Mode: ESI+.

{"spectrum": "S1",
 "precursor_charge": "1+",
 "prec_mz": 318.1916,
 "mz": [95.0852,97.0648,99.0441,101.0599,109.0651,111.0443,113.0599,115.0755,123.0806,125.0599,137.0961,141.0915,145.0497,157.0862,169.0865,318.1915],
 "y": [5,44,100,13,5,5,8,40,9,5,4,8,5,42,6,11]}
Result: Fragments: 157.0862 C8H13O3+, 99.0441 C5H7O2+, 97.0648 C6H9O+. Ion C15H28NO6+, likely [M+NH4]+ of C15H24O6; structure open. Retention 632 s.
Chance of each structure for C15H24O6 [M+NH4]+: 0.11 CC=COC1C(C2COC(C)(C)O2)OC2OC(C)(C)OC21; 0.89 something else

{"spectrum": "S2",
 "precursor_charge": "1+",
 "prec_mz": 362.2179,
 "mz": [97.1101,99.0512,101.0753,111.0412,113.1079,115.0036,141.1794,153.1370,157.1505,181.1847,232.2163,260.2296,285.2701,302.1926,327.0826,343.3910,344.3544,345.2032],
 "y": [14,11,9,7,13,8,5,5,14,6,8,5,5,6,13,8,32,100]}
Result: Composition C17H32NO7+; not identified further. This scan alone may not settle the call. Much of the strong signal is not assigned to this ion. Retention 647 s.

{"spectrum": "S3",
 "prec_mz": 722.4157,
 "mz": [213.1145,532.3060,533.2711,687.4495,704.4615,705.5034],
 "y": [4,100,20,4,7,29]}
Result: [M+Na]+ of C42H57N3O6; best candidate, uncertain: Antioxidant TH-1790, Cc1cc(C(C)(C)C)c(O)c(C)c1Cn1c(=O)n(Cc2c(C)cc(C(C)(C)C)c(O)c2C)c(=O)n(Cc2c(C)cc(C(C)(C)C)c(O)c2C)c1=O. Likely class: Benzene and substituted derivatives. This scan alone may not settle the call. Retention 652 s.
Chance of each structure for C42H57N3O6 [M+Na]+: 0.52 Antioxidant TH-1790, Cc1cc(C(C)(C)C)c(O)c(C)c1Cn1c(=O)n(Cc2c(C)cc(C(C)(C)C)c(O)c2C)c(=O)n(Cc2c(C)cc(C(C)(C)C)c(O)c2C)c1=O; 0.03 CCc1cc(Cn2c(=O)n(Cc3cc(CC)c(O)c(C(C)(C)C)c3)c(=O)n(Cc3cc(CC)c(O)c(C(C)(C)C)c3)c2=O)cc(C(C)(C)C)c1O; 0.03 CC(C)c1cc(Cn2c(=O)n(Cc3cc(C(C)C)c(O)c(C(C)C)c3)c(=O)n(Cc3cc(C(C)C)c(O)c(C(C)C)c3)c2=O)cc(C(C)C)c1O; 0.42 something else

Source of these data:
Source: Homo sapiens
MS platform: LTQ Velos ETD
Clinical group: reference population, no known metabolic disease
Method: LC-MS/MS lipidomics positive mode
Material: blood plasma
Dataset: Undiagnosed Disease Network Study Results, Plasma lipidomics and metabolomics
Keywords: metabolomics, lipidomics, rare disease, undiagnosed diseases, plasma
